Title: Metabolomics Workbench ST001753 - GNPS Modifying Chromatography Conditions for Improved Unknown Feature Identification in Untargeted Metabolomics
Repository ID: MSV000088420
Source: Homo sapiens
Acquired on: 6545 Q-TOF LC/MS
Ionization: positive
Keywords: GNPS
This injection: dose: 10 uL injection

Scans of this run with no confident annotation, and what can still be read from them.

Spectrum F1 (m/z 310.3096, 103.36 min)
(43.054, 36.9) C3H7+
(57.070, 46.5) C4H9+
(69.070, 33.5) C5H9+
(71.050, 29.0) C4H7O+
(83.086, 74.9) C6H11+
(95.085, 32.7) C7H11+
(97.101, 100.0) C7H13+
(109.100, 33.6) C8H13+
(111.115, 63.0)
(121.103, 30.3)
(126.126, 31.3)
(135.116, 30.2) C10H15+
(149.131, 26.9)
(156.138, 49.6) C9H18NO+
Assignment: Likely the lipid FA 20:1 amide (C20H39NO, [M+H]+).

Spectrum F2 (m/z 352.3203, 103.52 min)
(41.040, 40.5)
(43.054, 30.3) C3H7+
(67.054, 89.3) C5H7+
(71.084, 21.7)
(81.070, 100.0) C6H9+
(95.086, 95.3) C7H11+
(97.101, 52.3) C7H13+
(109.101, 52.4) C8H13+
(121.102, 42.4)
(124.117, 28.0)
(177.161, 34.4)
(212.199, 21.9) C13H26NO+
(223.164, 36.8)
(352.317, 25.8) C22H42NO2+ (precursor)
Assignment: Best ion formula, uncertain: C22H42NO2+.

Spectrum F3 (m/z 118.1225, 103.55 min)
(44.051, 35.3) C2H6N+ (C4H10O lost)
(45.034, 11.2) C2H5O+ (C4H11N lost)
(58.065, 62.1) C3H8N+ (C3H8O lost)
(59.074, 100.0)
(72.081, 23.9) C4H10N+ (C2H6O lost)
(74.097, 13.5) C4H12N+ (C2H4O lost)
(100.112, 23.8) C6H14N+ (H2O lost)
(118.122, 8.6) C6H16NO+ (precursor)
Assignment: [M+H]+ of C6H15NO, probably N,N-Diethylethanolamine, CCN(CC)CCO. Class: Organonitrogen compounds.
Chance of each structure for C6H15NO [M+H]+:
- N,N-Diethylethanolamine, CCN(CC)CCO (80%)
- something else (20%)

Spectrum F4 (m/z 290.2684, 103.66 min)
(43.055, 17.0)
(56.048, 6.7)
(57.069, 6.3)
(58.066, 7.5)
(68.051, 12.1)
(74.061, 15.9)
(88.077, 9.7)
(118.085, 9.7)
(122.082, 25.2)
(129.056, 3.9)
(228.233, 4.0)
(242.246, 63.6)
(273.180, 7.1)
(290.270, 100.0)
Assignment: The ion is C16H36NO3+. This scan alone may not settle the call.

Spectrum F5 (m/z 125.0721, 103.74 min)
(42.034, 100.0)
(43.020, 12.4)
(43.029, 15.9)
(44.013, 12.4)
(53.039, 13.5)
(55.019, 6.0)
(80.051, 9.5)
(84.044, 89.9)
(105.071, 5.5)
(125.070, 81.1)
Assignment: Fragments with one fitting formula: 84.044 C4H6NO+, 80.051 C5H6N+, 55.019 C3H3O+, 53.039 C4H5+, 42.034 C2H4N+. Commonly read as 84.044 (glutamate or glutamine fragment), though other structures fit. No formula scored well. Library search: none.

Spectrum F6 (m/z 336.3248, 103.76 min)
(55.054, 54.3) C4H7+
(67.053, 63.1) C5H7+
(69.070, 63.1) C5H9+
(71.085, 47.7) C5H11+
(79.043, 44.0)
(81.071, 98.9) C6H9+
(83.084, 85.8)
(84.081, 41.8) C5H10N+
(89.059, 52.9)
(95.086, 87.0) C7H11+
(133.102, 67.7) C10H13+
(139.112, 39.6) C9H15O+
(152.149, 46.1)
(319.299, 100.0) C22H39O+ (NH3 lost)
Assignment: A weak lead: FA 22:2 amide, C22H41NO, [M+H]+.

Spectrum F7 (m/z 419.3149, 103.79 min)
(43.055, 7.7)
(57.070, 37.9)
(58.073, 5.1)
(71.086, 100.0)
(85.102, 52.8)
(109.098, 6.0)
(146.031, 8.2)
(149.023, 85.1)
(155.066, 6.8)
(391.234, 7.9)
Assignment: Candidate ion formulas, none certain: C26H43O4+ (57% of fragment height). The first would be C26H42O4 as [M+H]+. Under C26H43O4+: fragments: 149.023 C8H5O3+, 85.102 C6H13+, 71.086 C5H11+, 57.070 C4H9+, 43.055 C3H7+. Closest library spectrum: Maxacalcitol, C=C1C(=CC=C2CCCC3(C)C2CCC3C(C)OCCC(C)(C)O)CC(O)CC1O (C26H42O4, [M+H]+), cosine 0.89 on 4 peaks; too weak to name it.

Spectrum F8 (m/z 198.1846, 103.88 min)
(43.056, 58.6)
(55.054, 21.9) C4H7+
(57.070, 100.0) C4H9+
(69.070, 98.2) C5H9+
(74.096, 18.5) C4H12N+
(83.086, 41.0) C6H11+
(95.083, 16.2)
(97.100, 68.8) C7H13+
(121.096, 11.2)
(128.007, 25.4)
(142.019, 15.5)
(152.143, 12.3) C10H18N+ (C2H6O lost)
(163.076, 37.6)
(198.183, 24.2) C12H24NO+ (precursor)
Assignment: Ion C12H24NO+, likely [M+H]+ of C12H23NO; structure open.

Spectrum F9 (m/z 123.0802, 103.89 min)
(41.037, 27.6) C3H5+ (C5H6O lost)
(43.018, 72.4) C2H3O+ (C6H8 lost)
(53.038, 33.2) C4H5+ (C4H6O lost)
(55.054, 59.8) C4H7+ (C4H4O lost)
(57.032, 17.1) C3H5O+ (C5H6 lost)
(61.048, 22.7)
(67.054, 100.0) C5H7+ (C3H4O lost)
(77.038, 33.1) C6H5+ (C2H6O lost)
(78.033, 12.5)
(81.069, 18.4) C6H9+ (C2H2O lost)
(95.086, 24.8) C7H11+ (CO lost)
(105.044, 15.0)
(123.080, 77.5) C8H11O+ (precursor)
Assignment: Ion C8H11O+, likely [M+H]+ of C8H10O; structure open.
Chance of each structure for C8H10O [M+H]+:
- 7-methylbicyclo[3.2.0]hept-3-en-6-one, CC1C(=O)C2C=CCC12 (8%)
- CC=CC#CC(=O)CC (in silico) (4%)
- cyclooct-3-yn-1-one, O=C1CC#CCCCC1 (3%)
- octa-3,5,7-trien-2-one, C=CC=CC=CC(C)=O (3%)
- something else (82%)

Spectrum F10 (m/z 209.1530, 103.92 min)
(43.017, 28.0) C2H3O+
(45.034, 29.4) C2H5O+
(55.054, 46.5) C4H7+
(57.034, 47.6) C3H5O+
(67.053, 40.6) C5H7+
(77.040, 12.7)
(81.069, 100.0) C6H9+
(93.069, 32.0) C7H9+
(97.064, 46.5) C6H9O+
(107.088, 12.4)
(109.064, 13.7) C7H9O+
(111.080, 21.2) C7H11O+ (C6H10O lost)
(121.101, 8.1) C9H13+ (C4H8O2 lost)
(191.113, 18.1)
Assignment: Ion C13H21O2+, likely [M+H]+ of C13H20O2; structure open.

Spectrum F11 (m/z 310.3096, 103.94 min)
(43.055, 78.2) C3H7+
(55.055, 98.7) C4H7+
(57.070, 70.9) C4H9+
(69.070, 100.0) C5H9+
(83.086, 34.2) C6H11+
(85.102, 60.9)
(97.063, 50.8) C6H9O+
(97.100, 31.4) C7H13+
(107.086, 57.0) C8H11+
(109.099, 66.6)
(111.117, 35.2) C8H15+
(114.091, 56.0) C6H12NO+
(170.153, 31.6) C10H20NO+
(310.309, 31.5) C20H40NO+ (precursor)
Assignment: Likely the lipid FA 20:1 amide (C20H39NO, [M+H]+).

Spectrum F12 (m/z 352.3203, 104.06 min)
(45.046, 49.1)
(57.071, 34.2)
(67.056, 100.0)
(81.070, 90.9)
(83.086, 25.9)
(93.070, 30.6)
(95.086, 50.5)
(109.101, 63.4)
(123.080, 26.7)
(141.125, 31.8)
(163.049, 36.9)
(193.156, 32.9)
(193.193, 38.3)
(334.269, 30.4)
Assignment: Best ion formula, uncertain: C22H42NO2+.

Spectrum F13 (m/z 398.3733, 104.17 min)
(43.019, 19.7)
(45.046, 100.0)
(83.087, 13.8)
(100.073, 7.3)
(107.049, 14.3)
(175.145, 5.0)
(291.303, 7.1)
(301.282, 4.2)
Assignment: Candidate ion formulas, none certain: C23H48N3O2+ (57% of fragment height). The first would be C23H47N3O2 as [M+H]+. Under C23H48N3O2+: assigned ions: 291.303 C21H39+, 175.145 C8H19N2O2+, 107.049 C7H7O+, 43.019 C2H3O+. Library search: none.

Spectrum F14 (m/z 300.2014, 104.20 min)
(45.034, 100.0) C2H5O+
(72.043, 6.4)
(89.061, 92.3) C4H9O2+ (piece *CCOCCO)
(133.085, 51.6) C6H13O3+ (piece *CCOCCOCCO)
(210.187, 8.1)
(218.152, 4.5)
(244.121, 5.1)
(265.247, 6.0)
(282.274, 11.1)
(283.169, 10.4)
Assignment: [M+NH4]+ of C12H26O7, probably Hexaethylene glycol, OCCOCCOCCOCCOCCOCCO.
Chance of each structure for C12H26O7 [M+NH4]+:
- Hexaethylene glycol, OCCOCCOCCOCCOCCOCCO (90%)
- something else (10%)

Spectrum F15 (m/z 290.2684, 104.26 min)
(56.050, 19.8) C3H6N+
(58.066, 8.7) C3H8N+
(71.072, 5.2)
(74.060, 17.1) C3H8NO+
(88.075, 8.1) C4H10NO+
(100.113, 4.0) C6H14N+
(118.084, 5.7)
(122.078, 12.9)
(216.983, 4.2)
(228.195, 4.7) C13H26NO2+ (C3H10O lost)
(242.217, 4.2)
(242.247, 85.6) C15H32NO+ (CH4O2 lost)
(243.253, 11.0)
(290.268, 100.0) C16H36NO3+ (precursor)
Assignment: [M+H]+ of C16H35NO3; a weak lead is N,N-bis(2-hydroxyethyl)dodecan-1-amine oxide, CCCCCCCCCCCC[N+]([O-])(CCO)CCO or something close to it. Class: Organonitrogen compounds.
Chance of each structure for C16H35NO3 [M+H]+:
- N,N-bis(2-hydroxyethyl)dodecan-1-amine oxide, CCCCCCCCCCCC[N+]([O-])(CCO)CCO (30%)
- something else (70%)
